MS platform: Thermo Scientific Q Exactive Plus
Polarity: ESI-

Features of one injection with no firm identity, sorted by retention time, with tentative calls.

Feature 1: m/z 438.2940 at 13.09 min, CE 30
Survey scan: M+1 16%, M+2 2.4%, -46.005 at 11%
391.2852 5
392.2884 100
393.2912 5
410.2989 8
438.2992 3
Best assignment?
Neutral losses: CH2O2 to 392.2884. The ion is C25H41O6-. The selected precursor is its M+1 isotope peak.

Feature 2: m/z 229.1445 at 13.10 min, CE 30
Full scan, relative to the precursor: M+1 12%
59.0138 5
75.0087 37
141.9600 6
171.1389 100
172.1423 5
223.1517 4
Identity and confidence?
Main product ions: 171.1389 C10H19O2-, 75.0087 C2H3O3-, 59.0138 C2H3O2-. [M-H]- of C12H22O4; a weak lead is 2-decanoyloxyacetic acid, CCCCCCCCCC(=O)OCC(=O)O or something close to it.
Possible structures for C12H22O4 [M-H]- (probability): 2-decanoyloxyacetic acid, CCCCCCCCCC(=O)OCC(=O)O, p=41%; (2-hydroxyacetyl) decanoate, CCCCCCCCCC(=O)OC(=O)CO, p=8%; other, p=51%

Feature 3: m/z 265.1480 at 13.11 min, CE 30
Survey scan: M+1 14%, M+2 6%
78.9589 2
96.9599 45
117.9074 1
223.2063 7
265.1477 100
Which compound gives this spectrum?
Likely formula C12H26O4S ([M-H]-, ion C12H25O4S-).
Possible structures for C12H26O4S [M-H]- (probability): Dodecyl sulfate, CCCCCCCCCCCCOS(=O)(=O)O, p=30%; dodecan-5-yl hydrogen sulfate, CCCCCCCC(CCCC)OS(=O)(=O)O, p=4%; dodecan-4-yl hydrogen sulfate, CCCCCCCCC(CCC)OS(=O)(=O)O, p=3%; other, p=63%

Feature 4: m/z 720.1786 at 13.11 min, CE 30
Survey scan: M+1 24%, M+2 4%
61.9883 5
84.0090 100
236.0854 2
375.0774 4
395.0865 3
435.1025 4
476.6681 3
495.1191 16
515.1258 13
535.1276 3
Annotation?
Low-mass fragments fit 84.0090 C3H2NO2-. Formula candidates: C25H39NO21P- (score 0.22, explains 95%).

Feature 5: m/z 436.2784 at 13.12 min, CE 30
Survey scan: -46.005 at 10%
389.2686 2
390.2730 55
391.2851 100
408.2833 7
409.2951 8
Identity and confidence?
Neutral losses: CH2O2 to 390.2730. The ion is C25H39O6-. The selected precursor is its M+1 isotope peak.

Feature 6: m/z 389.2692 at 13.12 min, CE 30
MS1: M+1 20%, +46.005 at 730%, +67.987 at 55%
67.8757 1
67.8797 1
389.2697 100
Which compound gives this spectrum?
The ion is C24H37O4-. A better scan would help confirm this.

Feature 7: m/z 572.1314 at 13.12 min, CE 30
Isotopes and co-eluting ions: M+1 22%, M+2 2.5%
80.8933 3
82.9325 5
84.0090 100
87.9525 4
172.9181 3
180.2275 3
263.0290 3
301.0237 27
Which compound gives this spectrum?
Low-mass fragments fit 84.0090 C3H2NO2-. Formula candidates: C16H30NO21- (score 0.24, explains 65%).

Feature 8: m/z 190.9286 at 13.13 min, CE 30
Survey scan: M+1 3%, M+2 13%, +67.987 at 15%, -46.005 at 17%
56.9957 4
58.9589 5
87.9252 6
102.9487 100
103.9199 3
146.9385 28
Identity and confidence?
Likely inorganic or metal-containing ion.

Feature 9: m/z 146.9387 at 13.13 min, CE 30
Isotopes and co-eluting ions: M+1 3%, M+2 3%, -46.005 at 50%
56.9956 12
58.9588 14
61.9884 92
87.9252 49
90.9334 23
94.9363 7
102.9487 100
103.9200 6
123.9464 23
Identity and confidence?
Likely inorganic or metal-containing ion.

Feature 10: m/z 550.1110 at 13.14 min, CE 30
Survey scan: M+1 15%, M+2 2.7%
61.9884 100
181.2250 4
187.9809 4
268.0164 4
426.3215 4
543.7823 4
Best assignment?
Formula candidates: C26H20N3O11- (score 0.17, explains 70%).

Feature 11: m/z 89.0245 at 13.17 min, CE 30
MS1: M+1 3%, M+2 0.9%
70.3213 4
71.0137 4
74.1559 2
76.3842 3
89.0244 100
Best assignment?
Neutral losses: H2O to 71.0137. The ion is C3H5O3-. A better scan would help confirm this.

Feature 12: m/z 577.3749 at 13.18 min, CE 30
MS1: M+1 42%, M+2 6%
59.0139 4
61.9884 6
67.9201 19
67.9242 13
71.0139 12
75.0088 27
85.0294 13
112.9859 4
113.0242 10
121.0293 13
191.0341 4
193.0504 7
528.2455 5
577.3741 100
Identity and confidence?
Peaks explained: 121.0293 C7H5O2-, 85.0294 C4H5O2-, 75.0088 C2H3O3-, 71.0139 C3H3O2-. Tentative composition C33H53O8-.

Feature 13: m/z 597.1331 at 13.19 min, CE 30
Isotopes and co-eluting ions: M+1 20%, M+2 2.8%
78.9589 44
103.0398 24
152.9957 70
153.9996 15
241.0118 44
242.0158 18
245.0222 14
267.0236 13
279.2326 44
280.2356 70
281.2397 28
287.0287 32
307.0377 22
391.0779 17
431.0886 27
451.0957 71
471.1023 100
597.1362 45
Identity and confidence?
Low-mass fragments fit 103.0398 C4H7O3-.

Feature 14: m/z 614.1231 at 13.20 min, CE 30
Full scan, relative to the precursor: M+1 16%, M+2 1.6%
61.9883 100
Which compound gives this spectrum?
Formula candidates: C32H25NO10P- (score 0.12, explains 82%).

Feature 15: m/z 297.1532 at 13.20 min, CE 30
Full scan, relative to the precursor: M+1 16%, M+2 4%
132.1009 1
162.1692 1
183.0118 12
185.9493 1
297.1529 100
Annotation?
Likely formula C16H26O3S ([M-H]-, ion C16H25O3S-).

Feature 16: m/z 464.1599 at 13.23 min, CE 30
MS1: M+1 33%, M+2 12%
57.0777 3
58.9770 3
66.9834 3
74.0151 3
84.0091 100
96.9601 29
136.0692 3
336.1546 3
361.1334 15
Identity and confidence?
Formula candidates: C19H30NO10S- (score 0.58, explains 65%). The first would be C19H31NO10S as [M-H]-. If C19H30NO10S-: main product ions: 361.1334 C16H25O7S-, 96.9601 HO4S-, 84.0091 C3H2NO2-.

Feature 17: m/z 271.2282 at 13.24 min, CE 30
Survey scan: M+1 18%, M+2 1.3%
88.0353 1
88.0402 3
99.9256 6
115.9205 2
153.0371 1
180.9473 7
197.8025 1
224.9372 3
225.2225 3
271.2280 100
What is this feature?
Neutral losses: CH2O2 to 225.2225. The ion is C16H31O3-.

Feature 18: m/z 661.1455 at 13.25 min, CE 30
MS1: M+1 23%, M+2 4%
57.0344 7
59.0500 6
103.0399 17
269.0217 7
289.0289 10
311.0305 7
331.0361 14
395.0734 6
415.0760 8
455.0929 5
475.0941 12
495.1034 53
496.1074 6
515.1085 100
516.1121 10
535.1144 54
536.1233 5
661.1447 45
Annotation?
Low-mass fragments fit 103.0399 C4H7O3-, 59.0500 C3H7O-, 57.0344 C3H5O-.

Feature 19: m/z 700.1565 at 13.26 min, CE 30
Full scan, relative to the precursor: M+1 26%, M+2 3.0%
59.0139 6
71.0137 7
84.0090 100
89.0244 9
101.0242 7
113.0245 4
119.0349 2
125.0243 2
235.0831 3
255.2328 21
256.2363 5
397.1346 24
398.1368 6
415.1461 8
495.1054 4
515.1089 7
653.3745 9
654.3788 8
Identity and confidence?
Low-mass fragments fit 101.0242 C4H5O3-, 89.0244 C3H5O3-, 84.0090 C3H2NO2-, 71.0137 C3H3O2-, 59.0139 C2H3O2-. Formula candidates: C25H34NO22- (score 0.21, explains 83%).

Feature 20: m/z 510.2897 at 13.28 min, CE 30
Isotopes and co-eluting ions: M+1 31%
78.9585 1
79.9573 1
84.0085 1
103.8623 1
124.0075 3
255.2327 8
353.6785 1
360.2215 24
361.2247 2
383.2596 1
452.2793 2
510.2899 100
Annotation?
Formula candidates: C27H44NO6S- (score 0.75, explains 76%). The first would be C27H45NO6S as [M-H]-. If C27H44NO6S-: peaks explained: 383.2596 C25H35O3-, 360.2215 C18H34NO4S-, 255.2327 C16H31O2-, 124.0075 C2H6NO3S-.

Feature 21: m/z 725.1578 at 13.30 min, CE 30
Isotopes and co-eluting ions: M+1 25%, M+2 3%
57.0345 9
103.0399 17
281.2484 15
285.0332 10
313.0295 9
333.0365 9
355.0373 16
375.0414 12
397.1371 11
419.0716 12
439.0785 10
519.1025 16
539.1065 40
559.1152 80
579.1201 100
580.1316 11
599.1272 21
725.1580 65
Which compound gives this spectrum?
Main product ions: 599.1272 C25H27O17-, 579.1201 C22H27O18-, 559.1152 C19H27O19-. Tentative composition C31H33O20-.

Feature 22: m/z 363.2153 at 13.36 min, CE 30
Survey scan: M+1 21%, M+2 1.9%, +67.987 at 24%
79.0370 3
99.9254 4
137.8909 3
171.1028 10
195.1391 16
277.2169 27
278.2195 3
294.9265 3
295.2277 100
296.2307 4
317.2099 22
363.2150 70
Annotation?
Neutral losses: CH2O2 to 317.2099. Tentative composition C19H32NaO5-. This ion alone may not settle the call.

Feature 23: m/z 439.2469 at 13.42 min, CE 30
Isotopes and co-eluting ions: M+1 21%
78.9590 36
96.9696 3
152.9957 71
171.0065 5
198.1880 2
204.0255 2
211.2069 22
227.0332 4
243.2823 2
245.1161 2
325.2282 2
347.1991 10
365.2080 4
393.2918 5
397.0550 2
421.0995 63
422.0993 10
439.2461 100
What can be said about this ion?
Fragments: 211.2069 C14H27O-, 152.9957 C3H6O5P-, 78.9590 O3P-. A weak lead: LPG O-14:1, C20H41O8P, [M-H]-.

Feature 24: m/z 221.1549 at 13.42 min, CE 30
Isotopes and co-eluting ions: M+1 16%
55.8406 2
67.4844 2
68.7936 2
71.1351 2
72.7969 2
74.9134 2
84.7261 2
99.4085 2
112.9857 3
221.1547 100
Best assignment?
Tentative composition C14H21O2-. A better scan would help confirm this.

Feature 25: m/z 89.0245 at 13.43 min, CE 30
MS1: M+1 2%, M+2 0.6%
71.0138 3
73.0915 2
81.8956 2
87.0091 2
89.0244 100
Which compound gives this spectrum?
Neutral losses: H2O to 71.0138. [M-H]- of C3H6O3; a weak lead is Dihydroxyacetone, O=C(CO)CO or something close to it.
